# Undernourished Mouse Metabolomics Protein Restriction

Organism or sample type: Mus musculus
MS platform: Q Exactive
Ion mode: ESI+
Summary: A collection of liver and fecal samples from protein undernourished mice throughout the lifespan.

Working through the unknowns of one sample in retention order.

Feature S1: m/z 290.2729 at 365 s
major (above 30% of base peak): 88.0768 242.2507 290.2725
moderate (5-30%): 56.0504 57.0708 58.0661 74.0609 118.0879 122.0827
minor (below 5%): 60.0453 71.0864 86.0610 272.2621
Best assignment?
Fragments with one fitting formula: 88.0768 C4H10NO+, 74.0609 C3H8NO+, 71.0864 C5H11+, 58.0661 C3H8N+, 57.0708 C4H9+, 56.0504 C3H6N+. No confident formula. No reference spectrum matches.

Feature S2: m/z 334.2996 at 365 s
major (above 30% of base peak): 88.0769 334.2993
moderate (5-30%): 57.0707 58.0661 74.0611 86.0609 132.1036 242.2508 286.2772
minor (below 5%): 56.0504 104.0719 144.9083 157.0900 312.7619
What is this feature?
Fragments with one fitting formula: 88.0769 C4H10NO+, 86.0609 C4H8NO+, 74.0611 C3H8NO+, 58.0661 C3H8N+, 57.0707 C4H9+, 56.0504 C3H6N+. No confident formula. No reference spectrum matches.

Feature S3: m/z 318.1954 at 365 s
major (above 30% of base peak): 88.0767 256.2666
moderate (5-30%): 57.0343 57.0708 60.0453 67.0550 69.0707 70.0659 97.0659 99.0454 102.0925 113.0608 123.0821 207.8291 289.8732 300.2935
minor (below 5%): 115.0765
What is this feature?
Fragments with one fitting formula: 113.0608 C6H9O2+, 102.0925 C5H12NO+, 97.0659 C6H9O+, 88.0767 C4H10NO+, 70.0659 C4H8N+, 69.0707 C5H9+, 67.0550 C5H7+, 60.0453 C2H6NO+, 57.0708 C4H9+, 57.0343 C3H5O+. Commonly read as 70.0659 (proline immonium), though other structures fit. No confident formula. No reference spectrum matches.

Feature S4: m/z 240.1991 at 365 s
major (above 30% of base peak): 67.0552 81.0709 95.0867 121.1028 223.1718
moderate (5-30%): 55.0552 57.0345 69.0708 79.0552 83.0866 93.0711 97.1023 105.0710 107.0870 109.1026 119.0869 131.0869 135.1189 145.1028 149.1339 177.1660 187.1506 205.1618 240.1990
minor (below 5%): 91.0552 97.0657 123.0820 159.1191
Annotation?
Precursor loses NH3 to 223.1718. No confident formula. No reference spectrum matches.

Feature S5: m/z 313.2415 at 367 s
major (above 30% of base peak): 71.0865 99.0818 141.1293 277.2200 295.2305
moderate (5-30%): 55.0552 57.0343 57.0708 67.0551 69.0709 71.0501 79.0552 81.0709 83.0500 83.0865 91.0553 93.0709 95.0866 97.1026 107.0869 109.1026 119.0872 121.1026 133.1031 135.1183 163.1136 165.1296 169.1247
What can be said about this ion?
Precursor loses H2O to 295.2305, 2 H2O to 277.2200. Fragments with one fitting formula: 95.0866 C7H11+, 93.0709 C7H9+, 91.0553 C7H7+, 83.0865 C6H11+, 83.0500 C5H7O+, 81.0709 C6H9+, 79.0552 C6H7+, 71.0865 C5H11+, 71.0501 C4H7O+, 69.0709 C5H9+, 67.0551 C5H7+, 57.0708 C4H9+, 57.0343 C3H5O+, 55.0552 C4H7+. Commonly read as 91.0553 (benzyl or tropylium), though other structures fit. No confident formula. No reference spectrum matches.

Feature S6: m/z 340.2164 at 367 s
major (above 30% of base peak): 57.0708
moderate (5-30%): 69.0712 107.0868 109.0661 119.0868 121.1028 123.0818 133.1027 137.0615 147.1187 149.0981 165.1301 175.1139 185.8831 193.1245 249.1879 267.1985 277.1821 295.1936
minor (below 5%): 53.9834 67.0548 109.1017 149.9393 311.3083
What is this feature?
Precursor loses CH3NO to 295.1936. Fragments with one fitting formula: 57.0708 C4H9+. No confident formula. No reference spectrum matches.

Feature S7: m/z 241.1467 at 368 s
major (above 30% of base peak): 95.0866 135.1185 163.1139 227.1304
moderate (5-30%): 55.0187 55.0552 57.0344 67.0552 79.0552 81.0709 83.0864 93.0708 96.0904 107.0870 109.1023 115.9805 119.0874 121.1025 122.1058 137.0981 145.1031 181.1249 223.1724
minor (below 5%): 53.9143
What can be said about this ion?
Fragments with one fitting formula: 109.1023 C8H13+, 95.0866 C7H11+, 93.0708 C7H9+, 83.0864 C6H11+, 81.0709 C6H9+, 79.0552 C6H7+, 67.0552 C5H7+, 55.0552 C4H7+. No confident formula. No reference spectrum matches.

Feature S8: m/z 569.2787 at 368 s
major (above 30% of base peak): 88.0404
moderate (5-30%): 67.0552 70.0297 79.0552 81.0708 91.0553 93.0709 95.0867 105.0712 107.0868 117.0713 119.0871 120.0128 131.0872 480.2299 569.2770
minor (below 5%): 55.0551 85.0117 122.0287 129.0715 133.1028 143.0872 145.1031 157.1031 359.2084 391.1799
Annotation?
Fragments with one fitting formula: 95.0867 C7H11+, 93.0709 C7H9+, 91.0553 C7H7+, 88.0404 C3H6NO2+, 81.0708 C6H9+, 79.0552 C6H7+, 70.0297 C3H4NO+, 67.0552 C5H7+. Commonly read as 91.0553 (benzyl or tropylium), though other structures fit. No confident formula. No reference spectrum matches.

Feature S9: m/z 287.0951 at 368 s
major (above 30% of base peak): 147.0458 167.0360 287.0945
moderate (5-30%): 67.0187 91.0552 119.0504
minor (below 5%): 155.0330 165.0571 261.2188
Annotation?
Fragments with one fitting formula: 91.0552 C7H7+, 67.0187 C4H3O+. No confident formula. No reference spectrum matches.

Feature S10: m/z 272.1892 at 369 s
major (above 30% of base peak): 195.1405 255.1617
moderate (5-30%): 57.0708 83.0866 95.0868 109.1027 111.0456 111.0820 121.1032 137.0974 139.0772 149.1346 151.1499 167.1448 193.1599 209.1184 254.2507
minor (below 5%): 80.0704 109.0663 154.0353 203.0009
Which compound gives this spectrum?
Precursor loses NH3 to 255.1617. Fragments with one fitting formula: 83.0866 C6H11+, 57.0708 C4H9+. No confident formula. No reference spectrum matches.

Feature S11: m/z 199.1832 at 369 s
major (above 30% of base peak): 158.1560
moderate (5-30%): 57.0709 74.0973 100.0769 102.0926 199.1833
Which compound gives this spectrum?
Fragments with one fitting formula: 74.0973 C4H12N+, 57.0709 C4H9+. No confident formula. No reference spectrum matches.

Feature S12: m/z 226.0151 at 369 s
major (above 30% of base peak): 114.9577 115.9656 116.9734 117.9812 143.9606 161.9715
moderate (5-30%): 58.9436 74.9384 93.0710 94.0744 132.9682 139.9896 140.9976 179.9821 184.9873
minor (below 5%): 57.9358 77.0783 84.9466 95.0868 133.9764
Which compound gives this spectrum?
Reads as inorganic or metal-containing ion.

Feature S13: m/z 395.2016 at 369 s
major (above 30% of base peak): 107.0503 [C7H7O+] 229.1364 [C11H21N2OS+] 289.1579 [C13H25N2O3S+] 395.1994 [C20H31N2O4S+ (precursor)]
moderate (5-30%): 105.9628 134.0615 140.0247 152.0716 [C8H10NO2+] 201.1410 [C10H21N2S+] 212.1100 [C11H18NOS+] 271.1482 [C13H23N2O2S+] 273.1268 [C12H21N2O3S+] 288.1483
minor (below 5%): 92.9241
What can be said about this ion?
Ion formula probably C20H31N2O4S+.

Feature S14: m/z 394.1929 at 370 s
major (above 30% of base peak): 288.1505 [C19H18N3+] 394.1925 [C26H24N3O+ (precursor)]
moderate (5-30%): 67.0551 [C5H7+] 81.0709 [C6H9+] 105.0058 109.1028 126.9068 189.1134 [C12H15NO+•] 199.0886 202.2191 213.1055 218.0576 229.1359 259.1111 [C19H15O+] 261.7176 272.1181 [C18H14N3+] 273.1267 [C20H17O+] 275.0360 276.0904 277.2191 300.0608 301.1609 [C22H21O+ (loss of C4H3N3)] 321.1630 [C25H21+ (loss of CH3N3O)] 335.1783
minor (below 5%): 59.8970 353.2351
What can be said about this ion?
Tentatively CCc1ccc(OCc2ccccc2C(=O)Nc2ccc3nc(C)cc(N)c3c2)cc1 (C26H25N3O2, [M+H-H2O]+).

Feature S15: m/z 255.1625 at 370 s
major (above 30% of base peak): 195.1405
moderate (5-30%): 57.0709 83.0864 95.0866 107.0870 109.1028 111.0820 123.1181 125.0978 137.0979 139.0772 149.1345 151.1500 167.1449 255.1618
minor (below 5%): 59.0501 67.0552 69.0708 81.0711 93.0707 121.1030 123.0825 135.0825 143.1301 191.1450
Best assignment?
Precursor loses C2H4O2 to 195.1405. Fragments with one fitting formula: 95.0866 C7H11+, 83.0864 C6H11+, 57.0709 C4H9+. No confident formula. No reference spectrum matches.

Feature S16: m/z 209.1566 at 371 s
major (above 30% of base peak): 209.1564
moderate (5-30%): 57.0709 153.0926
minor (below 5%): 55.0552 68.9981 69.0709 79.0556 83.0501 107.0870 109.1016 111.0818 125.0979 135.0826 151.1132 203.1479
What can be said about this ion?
No confident formula. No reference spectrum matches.

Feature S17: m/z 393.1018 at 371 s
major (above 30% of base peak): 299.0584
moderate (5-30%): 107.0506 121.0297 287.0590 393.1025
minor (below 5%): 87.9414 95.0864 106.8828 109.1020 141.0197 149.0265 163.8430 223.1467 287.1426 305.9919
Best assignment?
Tentative formulas, best first: C19H19ClFN2O4+ (score 0.38, explains 73%); C20H17N4O3S+ (score 0.18, explains 74%). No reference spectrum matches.

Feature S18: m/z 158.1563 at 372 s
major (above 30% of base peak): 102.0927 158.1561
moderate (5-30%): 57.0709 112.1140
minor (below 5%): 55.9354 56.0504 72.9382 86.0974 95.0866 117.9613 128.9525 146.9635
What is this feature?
Precursor loses C2H6O to 112.1140, C4H8 to 102.0927. Fragments with one fitting formula: 57.0709 C4H9+. No confident formula. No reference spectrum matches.

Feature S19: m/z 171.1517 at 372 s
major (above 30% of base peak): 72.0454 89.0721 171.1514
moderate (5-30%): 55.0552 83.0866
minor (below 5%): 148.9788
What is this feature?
Fragments with one fitting formula: 89.0721 C3H9N2O+, 83.0866 C6H11+, 72.0454 C3H6NO+, 55.0552 C4H7+. No confident formula. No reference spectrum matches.
